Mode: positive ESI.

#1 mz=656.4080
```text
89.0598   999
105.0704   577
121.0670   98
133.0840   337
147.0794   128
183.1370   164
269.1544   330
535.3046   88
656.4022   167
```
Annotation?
Ion formula probably C34H58NO11+. Retention time: 163 s.
Peak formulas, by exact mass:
  656.4022 precursor
  269.1544 C18H21O2+
  183.1370 C11H19O2+
  147.0794 C10H11O+
  105.0704 C8H9+
  89.0598 C4H9O2+
Ranked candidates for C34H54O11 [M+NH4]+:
  CC(c1ccccc1)c1ccc(OCCOCCOCCOCCOCCOCCOCCOCCOCCOCCO)cc1 (in silico), p=0.06
  OCCOCCOCCOCCOCCOCCOCCOCCOCCOCCOc1ccc(CCc2ccccc2)cc1 (in silico), p=0.05
  none of these, p=0.89

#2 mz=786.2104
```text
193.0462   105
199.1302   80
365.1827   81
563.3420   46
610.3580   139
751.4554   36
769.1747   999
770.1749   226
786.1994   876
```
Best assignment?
Ion formula probably C40H36NO16+. Retention time: 174 s.
Peak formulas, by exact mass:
  786.1994 precursor
  770.1749 C39H32NO16+ (CH4 lost)
  769.1747 C40H33O16+ (NH3 lost)

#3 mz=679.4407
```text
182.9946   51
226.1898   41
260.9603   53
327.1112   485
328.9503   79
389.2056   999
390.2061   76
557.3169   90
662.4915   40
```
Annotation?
Ion formula probably C38H64O8P+. This scan alone may not settle the call. Retention time: 71 s.

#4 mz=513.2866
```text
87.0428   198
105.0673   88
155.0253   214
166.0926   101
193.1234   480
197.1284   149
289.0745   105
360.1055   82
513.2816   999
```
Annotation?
Composition C28H42NaO7+; not identified further. Another ion of the same compound would help confirm this. Retention time: 171 s.

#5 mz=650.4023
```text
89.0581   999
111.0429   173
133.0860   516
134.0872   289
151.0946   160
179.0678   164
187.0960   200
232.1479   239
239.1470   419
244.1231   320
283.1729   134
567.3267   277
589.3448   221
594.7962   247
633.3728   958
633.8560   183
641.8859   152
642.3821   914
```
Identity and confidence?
Ion formula probably C28H60NO15+. This scan alone may not settle the call. Retention time: 42 s.

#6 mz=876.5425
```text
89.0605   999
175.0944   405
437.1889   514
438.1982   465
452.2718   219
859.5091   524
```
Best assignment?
Neutral losses: NH3 to 859.5091. By mass alone: 89.0605 C4H9O2+. No formula scored well. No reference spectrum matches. Retention time: 160 s.

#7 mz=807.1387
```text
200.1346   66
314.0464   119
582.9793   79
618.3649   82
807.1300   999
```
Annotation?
[M+K]+ of C40H32O16; best candidate, uncertain: O=C1OCCOC(=O)c2ccc(cc2)C(=O)OCCOC(=O)c2ccc(cc2)C(=O)OCCOC(=O)c2ccc(cc2)C(=O)OCCOC(=O)c2ccc1cc2. Another ion of the same compound would help confirm this. Retention time: 173 s.

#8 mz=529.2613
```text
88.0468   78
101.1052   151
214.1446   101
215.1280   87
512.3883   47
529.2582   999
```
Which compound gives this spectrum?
Composition C28H42KO7+; not identified further. Another ion of the same compound would help confirm this. Retention time: 170 s.

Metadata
Acquired on: 6560 Q-TOF LC/MS
Study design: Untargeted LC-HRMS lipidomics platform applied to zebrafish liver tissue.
Run type: pooled QC
Dataset: Lipidomics of zebrafish liver tissues
